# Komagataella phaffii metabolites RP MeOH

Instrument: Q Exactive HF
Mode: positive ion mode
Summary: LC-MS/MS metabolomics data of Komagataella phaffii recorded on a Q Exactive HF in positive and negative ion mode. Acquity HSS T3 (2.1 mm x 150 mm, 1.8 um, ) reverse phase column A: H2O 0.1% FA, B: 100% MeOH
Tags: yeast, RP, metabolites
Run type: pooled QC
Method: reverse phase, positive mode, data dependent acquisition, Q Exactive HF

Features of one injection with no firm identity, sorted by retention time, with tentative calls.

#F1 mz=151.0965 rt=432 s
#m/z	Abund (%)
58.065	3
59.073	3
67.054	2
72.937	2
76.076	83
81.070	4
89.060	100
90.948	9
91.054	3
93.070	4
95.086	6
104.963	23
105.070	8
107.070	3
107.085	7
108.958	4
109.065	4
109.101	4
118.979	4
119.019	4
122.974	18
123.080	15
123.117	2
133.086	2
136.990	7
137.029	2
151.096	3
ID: Tentatively Triethylene glycol, OCCOCCOCCO or a related isomer (C6H14O4, [M+H]+). Much of the strong signal is not assigned to this ion.

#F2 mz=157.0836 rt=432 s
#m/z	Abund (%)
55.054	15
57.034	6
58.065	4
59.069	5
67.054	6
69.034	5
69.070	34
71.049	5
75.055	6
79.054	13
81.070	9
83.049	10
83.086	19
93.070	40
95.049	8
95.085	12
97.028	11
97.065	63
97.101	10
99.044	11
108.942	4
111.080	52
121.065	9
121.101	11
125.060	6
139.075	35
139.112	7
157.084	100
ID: Small ions: 99.044 C5H7O2+, 97.028 C5H5O2+, 83.049 C5H7O+.

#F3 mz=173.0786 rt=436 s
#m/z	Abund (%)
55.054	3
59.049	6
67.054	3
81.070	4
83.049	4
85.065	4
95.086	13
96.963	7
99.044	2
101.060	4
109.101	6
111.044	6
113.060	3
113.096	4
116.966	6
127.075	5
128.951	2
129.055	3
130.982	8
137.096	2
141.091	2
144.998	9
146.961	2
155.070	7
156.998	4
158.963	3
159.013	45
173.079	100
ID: Best ion formula, uncertain: C6H14NaO4+.

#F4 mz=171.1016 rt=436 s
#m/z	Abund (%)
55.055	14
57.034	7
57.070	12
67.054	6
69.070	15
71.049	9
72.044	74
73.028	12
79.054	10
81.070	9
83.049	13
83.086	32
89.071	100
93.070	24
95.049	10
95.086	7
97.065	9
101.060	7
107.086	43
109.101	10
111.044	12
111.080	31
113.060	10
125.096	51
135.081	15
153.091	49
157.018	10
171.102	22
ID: C9H15O3+; most likely C9H14O3 as [M+H]+. No structure assigned. Estimated probability 0.82.
Peak formulas, by exact mass: 55.055 C4H7+ | 57.034 C3H5O+ | 57.070 C4H9+ | 67.054 C5H7+ | 69.070 C5H9+ | 71.049 C4H7O+ | 73.028 C3H5O2+ loss of C6H10O | 79.054 C6H7+ loss of C3H8O3 | 81.070 C6H9+ loss of C3H6O3 | 83.049 C5H7O+ loss of C4H8O2 | 83.086 C6H11+ loss of C3H4O3 | 93.070 C7H9+ loss of C2H6O3 | 95.049 C6H7O+ loss of C3H8O2 | 95.086 C7H11+ loss of C2H4O3 | 97.065 C6H9O+ loss of C3H6O2 | 101.060 C5H9O2+ loss of C4H6O | 107.086 C8H11+ loss of CH2O2 + H2O | 109.101 C8H13+ loss of CH2O3 | 111.044 C6H7O2+ loss of C3H8O | 111.080 C7H11O+ loss of C2H4O2 | 113.060 C6H9O2+ loss of C3H6O | 125.096 C8H13O+ loss of CH2O2 | 135.081 C9H11O+ loss of 2 H2O | 153.091 C9H13O2+ loss of H2O | 171.102 precursor

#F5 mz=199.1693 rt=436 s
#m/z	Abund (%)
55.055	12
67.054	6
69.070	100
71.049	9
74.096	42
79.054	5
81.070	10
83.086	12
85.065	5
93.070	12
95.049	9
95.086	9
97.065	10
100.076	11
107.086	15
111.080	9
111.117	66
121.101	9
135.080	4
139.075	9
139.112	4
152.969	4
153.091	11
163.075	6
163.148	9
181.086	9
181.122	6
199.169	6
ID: C12H23O2+; most likely C12H22O2 as [M+H]+. No structure assigned. Estimated probability 0.85.
Peak formulas, by exact mass: 55.055 C4H7+ | 67.054 C5H7+ | 69.070 C5H9+ | 71.049 C4H7O+ | 79.054 C6H7+ | 81.070 C6H9+ | 83.086 C6H11+ | 85.065 C5H9O+ | 93.070 C7H9+ | 95.049 C6H7O+ | 95.086 C7H11+ | 97.065 C6H9O+ | 107.086 C8H11+ loss of C4H12O2 | 111.080 C7H11O+ loss of C5H12O | 111.117 C8H15+ loss of C4H8O2 | 121.101 C9H13+ loss of C3H10O2 | 139.112 C9H15O+ loss of C3H8O | 163.148 C12H19+ loss of 2 H2O | 199.169 precursor

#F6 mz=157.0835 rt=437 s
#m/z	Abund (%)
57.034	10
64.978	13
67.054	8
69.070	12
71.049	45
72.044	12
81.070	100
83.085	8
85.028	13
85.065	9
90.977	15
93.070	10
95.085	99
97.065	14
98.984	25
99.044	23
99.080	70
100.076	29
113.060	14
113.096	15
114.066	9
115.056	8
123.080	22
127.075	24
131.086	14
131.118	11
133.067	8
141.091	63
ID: Best ion formula, uncertain: C6H14NaO3+. Another ion of the same compound would help confirm this.

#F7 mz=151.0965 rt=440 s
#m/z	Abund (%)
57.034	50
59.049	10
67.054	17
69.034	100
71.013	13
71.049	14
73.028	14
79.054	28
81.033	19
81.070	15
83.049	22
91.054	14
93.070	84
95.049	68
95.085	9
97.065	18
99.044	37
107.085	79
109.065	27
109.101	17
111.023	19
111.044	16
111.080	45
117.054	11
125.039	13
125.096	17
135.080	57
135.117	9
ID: C6H15O4+; most likely C6H14O4 as [M+H]+. No structure assigned.

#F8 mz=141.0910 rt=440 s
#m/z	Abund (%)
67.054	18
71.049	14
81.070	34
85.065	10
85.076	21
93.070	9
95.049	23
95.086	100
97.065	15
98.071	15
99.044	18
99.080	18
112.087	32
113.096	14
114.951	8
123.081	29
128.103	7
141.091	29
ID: C8H13O2+; most likely C8H12O2 as [M+H]+. No structure assigned. Estimated probability 0.87.
Peak formulas, by exact mass: 67.054 C5H7+ loss of C3H6O2 | 71.049 C4H7O+ loss of C4H6O | 81.070 C6H9+ loss of C2H4O2 | 85.065 C5H9O+ loss of C3H4O | 93.070 C7H9+ loss of CH4O2 | 95.049 C6H7O+ loss of C2H6O | 95.086 C7H11+ loss of CH2O2 | 97.065 C6H9O+ loss of C2H4O | 99.044 C5H7O2+ loss of C3H6 | 99.080 C6H11O+ loss of C2H2O | 113.096 C7H13O+ loss of CO | 123.081 C8H11O+ loss of H2O | 141.091 precursor
